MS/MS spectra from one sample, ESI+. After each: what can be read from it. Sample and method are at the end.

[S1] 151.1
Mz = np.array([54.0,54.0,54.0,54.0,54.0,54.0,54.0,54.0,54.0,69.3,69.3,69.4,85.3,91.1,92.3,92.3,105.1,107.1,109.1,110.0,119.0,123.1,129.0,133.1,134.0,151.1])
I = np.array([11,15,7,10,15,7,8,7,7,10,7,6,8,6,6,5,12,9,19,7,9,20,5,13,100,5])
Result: Likely 2,6-Diaminopurine, Nc1nc(N)c2nc[nH]c2n1 (C5H6N6, [M+H]+). Class: Imidazopyrimidines. This scan alone may not settle the call. Confidence 0.73. It comes off at 4.3 min.
Possible structures for C5H6N6 [M+H]+ (probability): 2,6-Diaminopurine, Nc1nc(N)c2nc[nH]c2n1 (0.73) | none of these (0.27)

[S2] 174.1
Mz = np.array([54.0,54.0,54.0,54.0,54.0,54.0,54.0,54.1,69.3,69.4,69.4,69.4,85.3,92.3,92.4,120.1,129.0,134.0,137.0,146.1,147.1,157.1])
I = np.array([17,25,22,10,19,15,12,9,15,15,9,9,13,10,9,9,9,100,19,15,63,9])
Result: Composition C8H8N5+; not identified further. This scan alone may not settle the call. It comes off at 4.5 min.

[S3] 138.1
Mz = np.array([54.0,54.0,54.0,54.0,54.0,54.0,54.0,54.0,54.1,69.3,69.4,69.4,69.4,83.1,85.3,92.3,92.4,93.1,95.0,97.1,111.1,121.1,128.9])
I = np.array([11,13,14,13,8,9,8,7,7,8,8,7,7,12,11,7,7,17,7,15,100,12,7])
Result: Ion formula probably C6H8N3O+. The call may need more than this one scan. It comes off at 4.7 min.

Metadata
Species: Homo sapiens
MS platform: LTQ Orbitrap
This injection: material: urine; time: 24 h; treatment: blueberry (Vaccinium corymbosum) supplement; method: positive ionization, DDA, LTQ Orbitrap
Dataset: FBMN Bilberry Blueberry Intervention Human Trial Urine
Keywords: Metabolomics, Clinical trial, Human Urine, High Resolution LC-MS
